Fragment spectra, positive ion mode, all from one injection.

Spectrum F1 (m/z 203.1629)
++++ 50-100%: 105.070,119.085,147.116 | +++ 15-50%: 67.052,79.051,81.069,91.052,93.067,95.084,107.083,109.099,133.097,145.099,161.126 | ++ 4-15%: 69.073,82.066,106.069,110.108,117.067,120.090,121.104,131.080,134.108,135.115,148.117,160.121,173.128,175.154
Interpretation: Tentative composition C11H23O3+. A better scan would help confirm this. RT = 15.9 min

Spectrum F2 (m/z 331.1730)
++++ 50-100%: 245.116 [C15H17O3+] | +++ 15-50%: 215.141 [C15H19O+],246.117 | ++ 4-15%: 67.052 [C5H7+],71.050 [C4H7O+],81.067,109.099,113.094,159.081 [C11H11O+],161.095 [C11H13O+],187.109,191.105,197.129,199.110 [C14H15O+],201.126 [C14H17O+],203.068,203.093 [C9H15O5+],205.081,217.086 [C13H13O3+],217.122 [C14H17O2+],225.125,241.135,243.132,247.109,257.117,271.202,313.180,315.200
Interpretation: Tentative composition C16H27O7+. The call may need more than this one scan. Confidence 0.54. RT = 14.0 min

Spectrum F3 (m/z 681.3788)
++++ 50-100%: 331.192 [C20H27O4+] | +++ 15-50%: 313.178 [C20H25O3+],332.190,349.199 [C20H29O5+] | ++ 4-15%: 191.066,203.071 [C12H11O3+],350.205 | + 0-4%: 189.054,217.086,229.080,245.115,257.116,275.131,314.191,332.275
Interpretation: Tentative composition C36H57O12+. Confidence 0.75. RT = 16.4 min

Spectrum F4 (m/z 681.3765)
++++ 50-100%: 331.188 [C20H27O4+] | +++ 15-50%: 313.178 [C20H25O3+],332.194,349.200 [C20H29O5+] | ++ 4-15%: 203.069 [C12H11O3+],257.115 [C16H17O3+],314.177,350.203 | + 0-4%: 191.070,275.124,315.195,331.342,333.207
Interpretation: Tentative composition C36H57O12+. Confidence 0.75. RT = 16.4 min

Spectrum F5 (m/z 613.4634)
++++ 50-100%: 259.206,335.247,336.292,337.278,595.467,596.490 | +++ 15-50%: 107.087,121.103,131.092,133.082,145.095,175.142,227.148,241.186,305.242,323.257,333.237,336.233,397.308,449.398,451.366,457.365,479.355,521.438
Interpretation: Tentative composition C35H65O8+. A better scan would help confirm this. RT = 23.4 min

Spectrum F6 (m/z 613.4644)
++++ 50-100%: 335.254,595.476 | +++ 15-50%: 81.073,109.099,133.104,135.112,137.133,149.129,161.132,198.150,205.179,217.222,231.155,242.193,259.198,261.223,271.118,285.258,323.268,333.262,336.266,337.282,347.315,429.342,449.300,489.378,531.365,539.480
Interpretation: Tentative composition C35H65O8+. A better scan would help confirm this. RT = 23.5 min

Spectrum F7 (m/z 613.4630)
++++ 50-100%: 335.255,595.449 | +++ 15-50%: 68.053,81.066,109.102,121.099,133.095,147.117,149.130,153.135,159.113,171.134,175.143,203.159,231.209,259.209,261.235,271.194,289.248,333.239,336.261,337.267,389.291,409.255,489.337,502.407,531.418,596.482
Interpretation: Tentative composition C35H65O8+. A better scan would help confirm this. RT = 23.5 min

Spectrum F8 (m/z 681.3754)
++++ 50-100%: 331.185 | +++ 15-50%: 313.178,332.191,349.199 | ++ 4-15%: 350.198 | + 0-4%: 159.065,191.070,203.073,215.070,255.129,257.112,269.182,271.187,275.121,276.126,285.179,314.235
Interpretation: Tentative composition C36H57O12+. Much of the strong signal is not assigned to this ion. RT = 16.4 min

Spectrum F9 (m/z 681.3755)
++++ 50-100%: 331.189 [C20H27O4+] | +++ 15-50%: 332.189,349.199 [C20H29O5+] | ++ 4-15%: 257.117 [C16H17O3+],269.192 [C19H25O+],275.128 [C16H19O4+],313.180 [C20H25O3+],314.218,332.259,350.204,565.404 [C33H57O7+],625.423 | + 0-4%: 123.114,203.068,217.088,225.125,245.118,255.116,271.133,276.124,311.243,314.176,315.193,333.183,501.347,663.471
Interpretation: Tentative composition C36H57O12+. Confidence 0.75. RT = 16.2 min

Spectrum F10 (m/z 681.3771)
++++ 50-100%: 331.187 [C20H27O4+] | +++ 15-50%: 313.176,332.192,349.198 | ++ 4-15%: 257.111,275.127 [C16H19O4+],314.179,333.208 [C20H29O4+],350.202 | + 0-4%: 191.070,203.064,315.183,334.221,625.438
Interpretation: Tentative composition C36H57O12+. Confidence 0.75. RT = 16.2 min

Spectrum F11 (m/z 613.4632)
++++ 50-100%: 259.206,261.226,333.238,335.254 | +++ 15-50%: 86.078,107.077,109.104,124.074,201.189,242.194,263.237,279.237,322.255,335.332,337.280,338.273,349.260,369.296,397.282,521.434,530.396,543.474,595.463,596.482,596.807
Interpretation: Tentative composition C35H65O8+. A better scan would help confirm this. RT = 23.5 min

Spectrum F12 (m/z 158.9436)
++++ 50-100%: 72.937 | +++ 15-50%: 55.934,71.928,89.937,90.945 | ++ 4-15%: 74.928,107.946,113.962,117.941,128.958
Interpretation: Reads as inorganic or metal-containing ion. Confidence 0.80. RT = 27.8 min

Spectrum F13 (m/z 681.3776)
++++ 50-100%: 331.187 [C20H27O4+] | +++ 15-50%: 313.175,332.187,349.198 | ++ 4-15%: 217.081,229.154,255.134,257.148,275.121,275.166 [C17H23O3+],285.178,315.185,317.220,333.208 [C20H29O4+],350.198,351.238 [C17H35O7+],565.396,625.421 | + 0-4%: 171.105,314.174
Interpretation: Tentative composition C36H57O12+. Confidence 0.75. RT = 16.1 min

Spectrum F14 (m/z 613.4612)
++++ 50-100%: 259.205 [C18H27O+],261.217,335.257 [C21H35O3+],336.266,337.269,595.463 [C35H63O7+] | +++ 15-50%: 81.070 [C6H9+],107.081,121.103 [C9H13+],163.155,213.149 [C12H21O3+],283.230,301.301,312.189,315.268 [C22H35O+],323.165,324.281,333.236,341.329,521.425 [C32H57O5+],540.405,596.466
Interpretation: Tentative composition C35H65O8+. A better scan would help confirm this. Confidence 0.72. RT = 23.4 min.
Candidates for C35H64O8 [M+H]+, with the chance of each: 0.24 Annomuricin B, CCCCCCCCCCCCC(O)C1CCC(C(O)CCCC(O)C(O)CCCCCC(O)CC2=CC(C)OC2=O)O1; 0.12 CCCCCCCCCCCCC(O)C1CCC(C(O)CCCCC(O)CCCCCC(O)CC2=CC(C)(O)OC2=O)O1; 0.03 CCCCCCCCC(O)C(O)CCC(O)C1CCC(C(O)CCCCCCCCCCC(O)CC2=CC(C)OC2=O)O1; 0.61 other

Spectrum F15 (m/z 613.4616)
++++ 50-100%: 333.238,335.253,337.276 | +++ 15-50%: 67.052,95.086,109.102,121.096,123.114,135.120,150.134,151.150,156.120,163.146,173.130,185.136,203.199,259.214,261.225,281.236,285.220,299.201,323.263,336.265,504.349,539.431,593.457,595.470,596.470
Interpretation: Tentative composition C35H65O8+. A better scan would help confirm this. RT = 23.5 min

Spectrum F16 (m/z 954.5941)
++++ 50-100%: 613.475 | +++ 15-50%: 335.262,614.480 | ++ 4-15%: 85.023,163.065,164.062,259.206 [C18H27O+],261.235,262.224,279.226,299.203 [C20H27O2+],319.905,333.239 [C21H33O3+],336.265,337.269,338.279 [C17H41NO3P+],435.323,521.430,595.464,596.463,615.372,615.487,757.487,954.593
Interpretation: Tentative composition C51H89NO13P+. A better scan would help confirm this. Confidence 0.68. RT = 23.4 min

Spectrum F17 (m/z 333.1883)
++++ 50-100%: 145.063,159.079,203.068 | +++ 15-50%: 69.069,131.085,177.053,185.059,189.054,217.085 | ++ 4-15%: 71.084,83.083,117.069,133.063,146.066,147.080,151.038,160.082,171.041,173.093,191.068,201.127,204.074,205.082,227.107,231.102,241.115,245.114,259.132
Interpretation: Probably not a sample metabolite as such: calcium adduct ion, CaC13H31N3O4+. Confidence 0.66. RT = 13.3 min

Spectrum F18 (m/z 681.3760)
++++ 50-100%: 331.189 [C20H27O4+] | +++ 15-50%: 313.178 [C20H25O3+],332.191,349.199 | ++ 4-15%: 275.139,314.177,333.192,350.202 | + 0-4%: 191.067,203.064,257.114,276.174,315.195,332.283
Interpretation: Tentative composition C36H57O12+. Confidence 0.75. RT = 16.4 min

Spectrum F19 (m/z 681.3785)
++++ 50-100%: 331.189 [C20H27O4+] | +++ 15-50%: 313.178 [C20H25O3+],332.190,349.197 | ++ 4-15%: 257.113,314.179,333.193,350.203 | + 0-4%: 191.068,203.074,243.107,271.135,275.124,315.205,351.209
Interpretation: Tentative composition C36H57O12+. Confidence 0.75. RT = 16.5 min

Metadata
Source: Eremophila caperata
Acquired on: micrOTOF-Q II
Setting: eremean
Phylogenetic clade: h
Material: leaf extract
Data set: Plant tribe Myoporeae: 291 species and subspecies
